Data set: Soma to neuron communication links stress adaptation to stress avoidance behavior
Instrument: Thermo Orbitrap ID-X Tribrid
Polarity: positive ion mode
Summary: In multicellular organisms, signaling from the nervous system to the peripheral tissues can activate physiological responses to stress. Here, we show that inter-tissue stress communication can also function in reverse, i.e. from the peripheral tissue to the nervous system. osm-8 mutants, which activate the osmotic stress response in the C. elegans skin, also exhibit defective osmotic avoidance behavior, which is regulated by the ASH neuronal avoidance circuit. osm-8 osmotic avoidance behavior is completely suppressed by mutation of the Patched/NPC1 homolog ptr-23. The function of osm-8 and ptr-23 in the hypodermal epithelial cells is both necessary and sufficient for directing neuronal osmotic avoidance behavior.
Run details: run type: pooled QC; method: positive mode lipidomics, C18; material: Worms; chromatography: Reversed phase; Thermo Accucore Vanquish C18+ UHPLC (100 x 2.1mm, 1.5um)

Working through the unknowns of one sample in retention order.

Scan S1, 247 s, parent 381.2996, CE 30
strong (>30%): 381.298 [precursor] 95.085 [C7H11+] 69.070 [C5H9+] 97.101 [C7H13+] 81.070 [C6H9+] 109.101 [C8H13+] 83.086 [C6H11+] 265.252 [C18H33O+] 67.054 [C5H7+]
medium (5-30%): 111.117 [C8H15+] 123.116 [C9H15+] 151.148 [C11H19+] 135.117 [C10H15+] 121.101 [C9H13+] 149.131 [C11H17+] 294.002 57.070 [C4H9+] 174.822
ID: Ion formula C23H41O4+; adduct and structure open. Likely class: Glycerolipids. A better scan would help confirm this. The spectrum may be mixed.

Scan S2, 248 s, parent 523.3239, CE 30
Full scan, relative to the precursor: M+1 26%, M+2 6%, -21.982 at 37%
strong (>30%): 523.323 [precursor] 463.303 [C25H44NaO6+]
medium (5-30%): 365.265 [C20H38NaO4+] 403.281 [C23H40NaO4+] 104.107 381.299 [C23H41O4+] 464.305
weak (<5%): 184.073 159.064 [C7H11O4+] 181.047 [C7H10NaO4+]
ID: Likely formula C27H48O8 ([M+Na]+, ion C27H48NaO8+).
Possible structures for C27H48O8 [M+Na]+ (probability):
- 2,3-diacetyloxypropyl 12-acetyloxyoctadecanoate, CCCCCCC(CCCCCCCCCCC(=O)OCC(COC(C)=O)OC(C)=O)OC(C)=O (30%)
- 1,3-diacetyloxypropan-2-yl 12-acetyloxyoctadecanoate, CCCCCCC(CCCCCCCCCCC(=O)OC(COC(C)=O)COC(C)=O)OC(C)=O (13%)
- CCCCCCCC(CCCCCCCCCC(=O)OCC(COC(C)=O)OC(C)=O)OC(C)=O (10%)
- 2,3-diacetyloxypropyl 10-acetyloxyoctadecanoate, CCCCCCCCC(CCCCCCCCC(=O)OCC(COC(C)=O)OC(C)=O)OC(C)=O (5%)
- 2,3-diacetyloxypropyl 3-acetyloxyoctadecanoate, CCCCCCCCCCCCCCCC(CC(=O)OCC(COC(C)=O)OC(C)=O)OC(C)=O (4%)
- something else (38%)

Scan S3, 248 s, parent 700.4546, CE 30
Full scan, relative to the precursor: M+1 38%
strong (>30%): 184.073 [C5H15NO4P+]
medium (5-30%): 700.454 [precursor]
ID: Likely the lipid PS 31:2 (C37H68NO10P, [M+H-H2O]+). A better scan would help confirm this.

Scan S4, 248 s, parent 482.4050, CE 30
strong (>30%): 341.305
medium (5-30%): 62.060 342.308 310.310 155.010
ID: Ion formula C25H56NO7+; adduct and structure open. A better scan would help confirm this. Some main peaks are unassigned, so the spectrum may be mixed. The spectrum may be mixed.

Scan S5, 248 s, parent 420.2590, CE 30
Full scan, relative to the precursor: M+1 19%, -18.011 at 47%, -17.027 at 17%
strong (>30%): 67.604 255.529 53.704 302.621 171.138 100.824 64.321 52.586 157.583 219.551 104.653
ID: Best ion formula, uncertain: C20H38NO8+. A better scan would help confirm this. Some main peaks are unassigned, so the spectrum may be mixed.

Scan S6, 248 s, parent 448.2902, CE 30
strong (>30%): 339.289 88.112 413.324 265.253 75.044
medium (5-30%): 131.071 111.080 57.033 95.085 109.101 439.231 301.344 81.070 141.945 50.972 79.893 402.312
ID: Low-mass fragments fit 109.101 C8H13+, 95.085 C7H11+, 88.112 C5H14N+, 81.070 C6H9+, 75.044 C3H7O2+, 57.033 C3H5O+. No formula scored well. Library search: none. The spectrum may be mixed.

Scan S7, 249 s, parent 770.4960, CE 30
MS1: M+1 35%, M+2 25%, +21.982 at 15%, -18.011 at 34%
strong (>30%): 184.073 [C5H15NO4P+]
ID: Likely formula C41H72NO10P ([M+H]+, ion C41H73NO10P+).

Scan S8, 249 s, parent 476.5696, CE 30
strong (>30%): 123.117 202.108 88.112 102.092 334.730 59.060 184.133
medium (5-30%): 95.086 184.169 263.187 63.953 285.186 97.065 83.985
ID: Low-mass fragments fit 123.117 C9H15+, 102.092 C5H12NO+, 97.065 C6H9O+, 95.086 C7H11+, 88.112 C5H14N+, 59.060 C2H7N2+. No formula scored well. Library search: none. The spectrum may be mixed.

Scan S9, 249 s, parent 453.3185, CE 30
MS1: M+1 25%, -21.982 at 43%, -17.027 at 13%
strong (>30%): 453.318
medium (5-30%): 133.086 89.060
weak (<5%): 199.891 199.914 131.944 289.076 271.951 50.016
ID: Best ion formula, uncertain: C24H46NaO6+. A better scan would help confirm this.

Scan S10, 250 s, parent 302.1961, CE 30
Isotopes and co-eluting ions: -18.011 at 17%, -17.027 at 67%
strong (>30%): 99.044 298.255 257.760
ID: Best ion formula, uncertain: C15H28NO5+.

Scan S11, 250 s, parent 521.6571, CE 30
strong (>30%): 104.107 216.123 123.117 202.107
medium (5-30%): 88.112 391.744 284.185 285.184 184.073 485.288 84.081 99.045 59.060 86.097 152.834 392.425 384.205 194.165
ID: Low-mass fragments fit 123.117 C9H15+, 104.107 C5H14NO+, 88.112 C5H14N+, 86.097 C5H12N+, 84.081 C5H10N+, 59.060 C2H7N2+. Possible markers: 104.107 (choline). No formula scored well. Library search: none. The spectrum may be mixed.

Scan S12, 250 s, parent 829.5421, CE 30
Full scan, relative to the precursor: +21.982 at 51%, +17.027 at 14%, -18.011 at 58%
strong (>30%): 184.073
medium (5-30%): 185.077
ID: Likely formula C44H78NO11P ([M+H]+, ion C44H79NO11P+). Likely class: Glycerophospholipids. The selected precursor is its M+1 isotope peak.

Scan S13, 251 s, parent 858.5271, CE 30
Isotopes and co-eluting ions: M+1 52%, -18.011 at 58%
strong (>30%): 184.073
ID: Best ion formula, uncertain: C46H78NNaO10P+. Another ion of the same compound would help confirm this.

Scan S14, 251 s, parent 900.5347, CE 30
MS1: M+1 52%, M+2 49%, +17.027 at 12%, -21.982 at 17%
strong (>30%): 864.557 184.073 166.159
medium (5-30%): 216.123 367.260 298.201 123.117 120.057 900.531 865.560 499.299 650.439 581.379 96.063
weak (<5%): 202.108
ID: Precursor loses HCl to 864.557. Low-mass fragments fit 166.159 C11H20N+, 123.117 C9H15+. No formula scored well. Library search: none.

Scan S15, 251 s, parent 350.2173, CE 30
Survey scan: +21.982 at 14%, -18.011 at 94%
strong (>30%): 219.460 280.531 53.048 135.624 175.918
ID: Best ion formula, uncertain: C16H32NO7+. Another ion of the same compound would help confirm this. Some main peaks are unassigned, so the spectrum may be mixed.
